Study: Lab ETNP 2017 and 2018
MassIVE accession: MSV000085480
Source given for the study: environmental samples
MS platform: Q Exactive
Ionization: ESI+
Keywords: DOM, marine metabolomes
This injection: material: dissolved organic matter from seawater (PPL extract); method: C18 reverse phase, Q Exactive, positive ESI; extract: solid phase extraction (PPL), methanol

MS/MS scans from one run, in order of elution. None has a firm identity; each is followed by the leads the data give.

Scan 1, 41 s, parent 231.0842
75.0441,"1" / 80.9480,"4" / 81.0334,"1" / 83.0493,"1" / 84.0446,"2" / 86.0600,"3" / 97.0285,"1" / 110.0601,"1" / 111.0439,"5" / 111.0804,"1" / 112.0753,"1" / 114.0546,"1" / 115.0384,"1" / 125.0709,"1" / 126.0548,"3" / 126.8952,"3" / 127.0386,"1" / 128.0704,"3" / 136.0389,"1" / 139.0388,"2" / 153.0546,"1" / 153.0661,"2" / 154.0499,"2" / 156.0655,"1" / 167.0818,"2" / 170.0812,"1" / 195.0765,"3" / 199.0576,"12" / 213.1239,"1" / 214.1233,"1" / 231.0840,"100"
Tentative composition C8H16NaO6+. A better scan would help confirm this.

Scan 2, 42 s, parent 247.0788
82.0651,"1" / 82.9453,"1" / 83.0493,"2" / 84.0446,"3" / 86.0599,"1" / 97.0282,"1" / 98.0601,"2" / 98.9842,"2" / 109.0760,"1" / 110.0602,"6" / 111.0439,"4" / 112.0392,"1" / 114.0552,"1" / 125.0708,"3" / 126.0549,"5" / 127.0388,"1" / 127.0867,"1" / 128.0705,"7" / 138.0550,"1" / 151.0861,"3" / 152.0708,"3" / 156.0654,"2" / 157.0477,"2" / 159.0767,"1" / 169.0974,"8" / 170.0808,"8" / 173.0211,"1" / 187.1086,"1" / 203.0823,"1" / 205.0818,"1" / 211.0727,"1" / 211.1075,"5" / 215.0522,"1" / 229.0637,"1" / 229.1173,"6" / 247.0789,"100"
Losses from the precursor: CH4O to 215.0522. By mass alone: 156.0654 C7H10NO3+, 152.0708 C8H10NO2+, 138.0550 C7H8NO2+, 128.0705 C6H10NO2+, 127.0867 C6H11N2O+, 126.0549 C6H8NO2+, 114.0552 C5H8NO2+, 112.0392 C5H6NO2+, 110.0602 C6H8NO+, 109.0760 C6H9N2+, 98.0601 C5H8NO+, 86.0599 C4H8NO+, 84.0446 C4H6NO+, 83.0493 C5H7O+, 82.0651 C5H8N+.

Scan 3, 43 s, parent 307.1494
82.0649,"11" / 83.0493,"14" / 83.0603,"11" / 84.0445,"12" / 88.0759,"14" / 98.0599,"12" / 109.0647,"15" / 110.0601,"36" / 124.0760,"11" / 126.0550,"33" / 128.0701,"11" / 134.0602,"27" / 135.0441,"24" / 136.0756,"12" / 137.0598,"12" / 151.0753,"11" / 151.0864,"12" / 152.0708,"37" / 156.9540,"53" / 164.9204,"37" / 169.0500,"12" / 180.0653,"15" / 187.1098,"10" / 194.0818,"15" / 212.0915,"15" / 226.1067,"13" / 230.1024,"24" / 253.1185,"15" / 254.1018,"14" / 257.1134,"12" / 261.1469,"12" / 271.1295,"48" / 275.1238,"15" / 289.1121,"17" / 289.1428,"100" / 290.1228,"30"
Losses from the precursor: NH3 to 290.1228, CH4O to 275.1238, 3 H2O to 253.1185. By mass alone: 152.0708 C8H10NO2+, 126.0550 C6H8NO2+, 124.0760 C7H10NO+, 110.0601 C6H8NO+, 109.0647 C7H9O+, 98.0599 C5H8NO+, 88.0759 C4H10NO+, 84.0445 C4H6NO+, 83.0603 C4H7N2+, 83.0493 C5H7O+, 82.0649 C5H8N+.

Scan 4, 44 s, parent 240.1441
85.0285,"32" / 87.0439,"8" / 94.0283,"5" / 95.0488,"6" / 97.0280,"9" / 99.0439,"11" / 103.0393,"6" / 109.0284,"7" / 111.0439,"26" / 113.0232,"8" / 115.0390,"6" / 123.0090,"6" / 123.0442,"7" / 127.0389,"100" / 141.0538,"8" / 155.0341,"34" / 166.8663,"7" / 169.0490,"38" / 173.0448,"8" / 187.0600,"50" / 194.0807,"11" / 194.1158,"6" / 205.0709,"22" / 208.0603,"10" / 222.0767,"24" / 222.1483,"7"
Unknown.

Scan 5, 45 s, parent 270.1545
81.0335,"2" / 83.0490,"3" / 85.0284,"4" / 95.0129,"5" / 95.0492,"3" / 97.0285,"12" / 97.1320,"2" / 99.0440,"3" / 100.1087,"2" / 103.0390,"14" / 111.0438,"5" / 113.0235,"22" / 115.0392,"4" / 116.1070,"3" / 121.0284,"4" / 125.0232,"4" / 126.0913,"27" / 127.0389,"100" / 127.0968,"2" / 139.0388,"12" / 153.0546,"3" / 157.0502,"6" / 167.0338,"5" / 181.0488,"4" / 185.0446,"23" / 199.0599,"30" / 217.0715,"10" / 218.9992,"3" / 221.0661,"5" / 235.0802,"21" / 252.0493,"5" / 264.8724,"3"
Unknown.

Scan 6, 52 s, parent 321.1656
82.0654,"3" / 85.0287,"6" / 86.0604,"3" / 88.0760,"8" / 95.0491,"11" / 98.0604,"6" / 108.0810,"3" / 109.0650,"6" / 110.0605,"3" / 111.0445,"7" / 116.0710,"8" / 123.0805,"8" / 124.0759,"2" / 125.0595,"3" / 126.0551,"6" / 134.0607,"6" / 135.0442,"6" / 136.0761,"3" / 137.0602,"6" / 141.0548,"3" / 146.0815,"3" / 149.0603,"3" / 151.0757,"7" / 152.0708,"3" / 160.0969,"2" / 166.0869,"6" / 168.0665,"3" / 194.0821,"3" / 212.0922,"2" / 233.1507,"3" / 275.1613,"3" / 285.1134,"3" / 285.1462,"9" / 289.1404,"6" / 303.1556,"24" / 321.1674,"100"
Composition C13H25N2O7+; not identified further. A better scan would help confirm this.
Peak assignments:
m/z 82.0654 C5H8N+
m/z 85.0287 C4H5O2+
m/z 86.0604 C4H8NO+
m/z 88.0760 C4H10NO+
m/z 95.0491 C6H7O+
m/z 98.0604 C5H8NO+
m/z 108.0810 C7H10N+
m/z 109.0650 C7H9O+
m/z 110.0605 C6H8NO+
m/z 111.0445 C6H7O2+
m/z 116.0710 C5H10NO2+
m/z 123.0805 C8H11O+
m/z 124.0759 C7H10NO+
m/z 125.0595 C7H9O2+
m/z 126.0551 C6H8NO2+
m/z 134.0607 C8H8NO+
m/z 135.0442 C8H7O2+
m/z 136.0761 C8H10NO+
m/z 137.0602 C8H9O2+
m/z 141.0548 C7H9O3+
m/z 146.0815 C6H12NO3+
m/z 149.0603 C9H9O2+
m/z 151.0757 C9H11O2+
m/z 152.0708 C8H10NO2+
m/z 160.0969 C7H14NO3+
m/z 166.0869 C9H12NO2+
m/z 168.0665 C8H10NO3+
m/z 194.0821 C10H12NO3+
m/z 212.0922 C10H14NO4+
m/z 233.1507 C10H21N2O4+
m/z 275.1613 C12H23N2O5+
m/z 289.1404 C12H21N2O6+
m/z 303.1556 C13H23N2O6+
m/z 321.1674 C13H25N2O7+ precursor

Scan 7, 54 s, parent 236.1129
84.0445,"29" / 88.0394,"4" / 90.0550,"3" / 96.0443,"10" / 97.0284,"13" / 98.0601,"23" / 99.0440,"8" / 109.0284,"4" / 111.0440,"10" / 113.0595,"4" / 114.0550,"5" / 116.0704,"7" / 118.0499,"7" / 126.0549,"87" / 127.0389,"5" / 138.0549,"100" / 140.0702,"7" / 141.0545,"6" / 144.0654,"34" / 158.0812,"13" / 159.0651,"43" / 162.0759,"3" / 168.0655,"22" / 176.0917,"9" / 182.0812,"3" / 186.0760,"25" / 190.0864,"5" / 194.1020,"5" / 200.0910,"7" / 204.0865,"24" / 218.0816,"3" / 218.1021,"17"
Likely Methyl 2-acetamido-2-deoxy-glucopyranoside, COC1OC(CO)C(O)C(O)C1NC(C)=O or a close isomer (C9H17NO6, [M+H]+). Likely class: Organooxygen compounds.
Peak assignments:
m/z 84.0445 C4H6NO+
m/z 96.0443 C5H6NO+
m/z 97.0284 C5H5O2+
m/z 98.0601 C5H8NO+
m/z 99.0440 C5H7O2+
m/z 109.0284 C6H5O2+
m/z 111.0440 C6H7O2+
m/z 114.0550 C5H8NO2+
m/z 116.0704 C5H10NO2+
m/z 118.0499 C4H8NO3+
m/z 126.0549 C6H8NO2+
m/z 127.0389 C6H7O3+
m/z 138.0549 C7H8NO2+
m/z 140.0702 C7H10NO2+
m/z 141.0545 C7H9O3+
m/z 144.0654 C6H10NO3+
m/z 158.0812 C7H12NO3+
m/z 159.0651 C7H11O4+
m/z 168.0655 C8H10NO3+
m/z 176.0917 C7H14NO4+
m/z 186.0760 C8H12NO4+
m/z 194.1020 C7H16NO5+
m/z 200.0910 C9H14NO4+
m/z 204.0865 C8H14NO5+
m/z 218.1021 C9H16NO5+

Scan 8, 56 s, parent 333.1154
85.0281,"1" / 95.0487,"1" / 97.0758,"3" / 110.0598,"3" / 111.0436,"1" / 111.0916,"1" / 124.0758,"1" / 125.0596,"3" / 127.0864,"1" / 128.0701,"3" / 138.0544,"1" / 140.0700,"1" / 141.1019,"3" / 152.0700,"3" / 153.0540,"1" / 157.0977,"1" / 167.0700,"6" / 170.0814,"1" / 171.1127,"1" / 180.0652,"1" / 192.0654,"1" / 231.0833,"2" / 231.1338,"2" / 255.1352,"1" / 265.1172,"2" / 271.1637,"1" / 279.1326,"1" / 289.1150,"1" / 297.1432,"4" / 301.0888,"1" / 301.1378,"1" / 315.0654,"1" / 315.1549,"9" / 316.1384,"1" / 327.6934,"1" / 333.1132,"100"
Losses from the precursor: CH4O to 301.0888. By mass alone: 170.0814 C8H12NO3+, 127.0864 C6H11N2O+, 125.0596 C7H9O2+, 124.0758 C7H10NO+, 111.0916 C6H11N2+, 97.0758 C5H9N2+, 85.0281 C4H5O2+.

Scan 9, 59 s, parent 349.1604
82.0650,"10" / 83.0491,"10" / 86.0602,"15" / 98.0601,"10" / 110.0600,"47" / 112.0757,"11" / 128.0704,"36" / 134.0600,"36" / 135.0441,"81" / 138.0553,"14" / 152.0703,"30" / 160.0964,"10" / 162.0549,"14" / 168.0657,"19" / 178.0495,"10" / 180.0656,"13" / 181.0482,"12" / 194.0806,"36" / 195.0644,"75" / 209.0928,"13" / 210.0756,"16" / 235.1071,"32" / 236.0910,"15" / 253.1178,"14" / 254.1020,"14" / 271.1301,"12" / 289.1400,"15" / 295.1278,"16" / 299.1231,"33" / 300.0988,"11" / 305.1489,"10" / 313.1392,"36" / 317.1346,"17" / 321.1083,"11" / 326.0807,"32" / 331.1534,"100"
Ion C14H25N2O8+, likely [M+H]+ of C14H24N2O8; structure open.
Peak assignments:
m/z 82.0650 C5H8N+
m/z 83.0491 C5H7O+
m/z 86.0602 C4H8NO+
m/z 98.0601 C5H8NO+
m/z 110.0600 C6H8NO+
m/z 112.0757 C6H10NO+
m/z 128.0704 C6H10NO2+
m/z 134.0600 C8H8NO+
m/z 135.0441 C8H7O2+
m/z 138.0553 C7H8NO2+
m/z 152.0703 C8H10NO2+
m/z 160.0964 C7H14NO3+
m/z 162.0549 C9H8NO2+
m/z 168.0657 C8H10NO3+
m/z 178.0495 C9H8NO3+
m/z 180.0656 C9H10NO3+
m/z 235.1071 C12H15N2O3+
m/z 236.0910 C12H14NO4+
m/z 253.1178 C12H17N2O4+
m/z 254.1020 C12H16NO5+
m/z 271.1301 C12H19N2O5+
m/z 289.1400 C12H21N2O6+
m/z 295.1278 C14H19N2O5+
m/z 299.1231 C13H19N2O6+
m/z 313.1392 C14H21N2O6+
m/z 317.1346 C13H21N2O7+

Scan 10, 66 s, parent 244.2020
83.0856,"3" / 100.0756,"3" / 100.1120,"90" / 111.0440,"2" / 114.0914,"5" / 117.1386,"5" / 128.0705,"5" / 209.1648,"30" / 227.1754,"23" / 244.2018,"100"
Tentatively N'-(6-aminohexyl)hexanediamide, NCCCCCCNC(=O)CCCCC(N)=O (C12H25N3O2, [M+H]+).
Peak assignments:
m/z 100.1120 C6H14N+
m/z 114.0914 C6H12NO+
m/z 117.1386 C6H17N2+
m/z 128.0705 C6H10NO2+
m/z 209.1648 C12H21N2O+
m/z 227.1754 C12H23N2O2+
m/z 244.2018 C12H26N3O2+ precursor
Structure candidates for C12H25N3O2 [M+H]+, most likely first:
N'-(6-aminohexyl)hexanediamide, NCCCCCCNC(=O)CCCCC(N)=O 0.52
something else 0.48

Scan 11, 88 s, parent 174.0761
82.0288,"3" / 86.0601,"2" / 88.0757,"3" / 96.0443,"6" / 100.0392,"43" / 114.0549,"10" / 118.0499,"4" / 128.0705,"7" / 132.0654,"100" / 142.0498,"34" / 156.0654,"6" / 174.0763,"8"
Ion C7H12NO4+, likely [M+H]+ of C7H11NO4; structure open.
Peak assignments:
m/z 96.0443 C5H6NO+
m/z 100.0392 C4H6NO2+
m/z 114.0549 C5H8NO2+
m/z 128.0705 C6H10NO2+
m/z 132.0654 C5H10NO3+
m/z 142.0498 C6H8NO3+
m/z 156.0654 C7H10NO3+
m/z 174.0763 C7H12NO4+ precursor

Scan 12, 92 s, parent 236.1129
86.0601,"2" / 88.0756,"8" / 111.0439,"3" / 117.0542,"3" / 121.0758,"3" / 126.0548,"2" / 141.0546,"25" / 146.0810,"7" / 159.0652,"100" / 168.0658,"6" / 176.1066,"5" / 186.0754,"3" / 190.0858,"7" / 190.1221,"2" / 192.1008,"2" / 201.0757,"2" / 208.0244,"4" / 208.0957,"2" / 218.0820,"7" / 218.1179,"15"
Likely triacetin, CC(=O)OCC(COC(C)=O)OC(C)=O (C9H14O6, [M+NH4]+).
Peak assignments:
m/z 141.0546 C7H9O3+
m/z 159.0652 C7H11O4+
m/z 168.0658 C8H10NO3+
Structure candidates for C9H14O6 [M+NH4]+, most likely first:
triacetin, CC(=O)OCC(COC(C)=O)OC(C)=O 0.77
1,1-diacetyloxypropan-2-yl acetate, CC(=O)OC(C)C(OC(C)=O)OC(C)=O 0.04
something else 0.19

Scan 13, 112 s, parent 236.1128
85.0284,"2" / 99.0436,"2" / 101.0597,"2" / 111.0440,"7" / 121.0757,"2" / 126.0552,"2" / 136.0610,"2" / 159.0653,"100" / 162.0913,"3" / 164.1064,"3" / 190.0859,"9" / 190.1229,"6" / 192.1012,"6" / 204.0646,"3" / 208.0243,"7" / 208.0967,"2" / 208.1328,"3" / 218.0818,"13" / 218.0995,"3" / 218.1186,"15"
Likely triacetin, CC(=O)OCC(COC(C)=O)OC(C)=O (C9H14O6, [M+NH4]+).
Peak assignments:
m/z 111.0440 C6H7O2+
m/z 159.0653 C7H11O4+
Structure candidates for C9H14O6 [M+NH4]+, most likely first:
triacetin, CC(=O)OCC(COC(C)=O)OC(C)=O 0.79
1,1-diacetyloxypropan-2-yl acetate, CC(=O)OC(C)C(OC(C)=O)OC(C)=O 0.04
something else 0.17

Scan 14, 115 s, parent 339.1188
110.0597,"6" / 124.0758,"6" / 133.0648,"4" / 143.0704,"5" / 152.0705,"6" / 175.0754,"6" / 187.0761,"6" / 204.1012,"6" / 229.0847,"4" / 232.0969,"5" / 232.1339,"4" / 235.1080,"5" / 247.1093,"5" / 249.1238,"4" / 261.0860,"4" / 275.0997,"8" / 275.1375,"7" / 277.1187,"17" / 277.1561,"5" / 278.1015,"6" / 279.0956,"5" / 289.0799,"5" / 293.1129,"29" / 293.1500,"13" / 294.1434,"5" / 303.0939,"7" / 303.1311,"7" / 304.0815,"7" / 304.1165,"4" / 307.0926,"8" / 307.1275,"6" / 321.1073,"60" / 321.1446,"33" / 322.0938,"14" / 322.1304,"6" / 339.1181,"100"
Ion C15H19N2O7+, likely [M+H]+ of C15H18N2O7; structure open.
Peak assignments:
m/z 110.0597 C6H8NO+
m/z 124.0758 C7H10NO+
m/z 133.0648 C9H9O+
m/z 143.0704 C7H11O3+
m/z 152.0705 C8H10NO2+
m/z 175.0754 C11H11O2+
m/z 187.0761 C12H11O2+
m/z 204.1012 C12H14NO2+
m/z 232.0969 C13H14NO3+
m/z 232.1339 C14H18NO2+
m/z 235.1080 C12H15N2O3+
m/z 249.1238 C13H17N2O3+
m/z 261.0860 C13H13N2O4+
m/z 275.0997 C11H17NO7+•
m/z 277.1187 C14H17N2O4+
m/z 278.1015 C14H16NO5+
m/z 293.1129 C14H17N2O5+
m/z 304.0815 C15H14NO6+
m/z 307.0926 C14H15N2O6+
m/z 321.1073 C15H17N2O6+
m/z 339.1181 C15H19N2O7+ precursor

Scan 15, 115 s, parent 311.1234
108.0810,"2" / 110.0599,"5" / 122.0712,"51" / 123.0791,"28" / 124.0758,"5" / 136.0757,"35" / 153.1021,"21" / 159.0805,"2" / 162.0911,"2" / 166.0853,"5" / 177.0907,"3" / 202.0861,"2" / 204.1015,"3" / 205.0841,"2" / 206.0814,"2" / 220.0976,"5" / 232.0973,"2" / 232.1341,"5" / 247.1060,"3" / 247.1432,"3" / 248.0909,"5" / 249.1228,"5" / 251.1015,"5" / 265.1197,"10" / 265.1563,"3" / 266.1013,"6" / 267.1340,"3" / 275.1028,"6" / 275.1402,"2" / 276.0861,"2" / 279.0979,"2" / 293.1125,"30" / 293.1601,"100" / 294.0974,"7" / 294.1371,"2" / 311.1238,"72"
Ion C14H19N2O6+, likely [M+H]+ of C14H18N2O6; structure open.

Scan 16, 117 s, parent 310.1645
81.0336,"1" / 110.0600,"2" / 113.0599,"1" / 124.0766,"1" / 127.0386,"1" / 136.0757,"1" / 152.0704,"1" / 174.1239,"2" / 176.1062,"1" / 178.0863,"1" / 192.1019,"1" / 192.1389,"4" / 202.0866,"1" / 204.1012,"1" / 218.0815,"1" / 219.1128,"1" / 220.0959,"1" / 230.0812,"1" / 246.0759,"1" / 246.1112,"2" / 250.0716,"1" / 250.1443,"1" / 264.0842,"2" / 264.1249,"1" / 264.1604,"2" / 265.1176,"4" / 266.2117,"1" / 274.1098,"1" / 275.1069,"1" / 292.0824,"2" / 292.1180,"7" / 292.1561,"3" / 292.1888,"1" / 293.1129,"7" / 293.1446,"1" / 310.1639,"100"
Tentative composition C16H24NO5+. This ion alone may not settle the call.
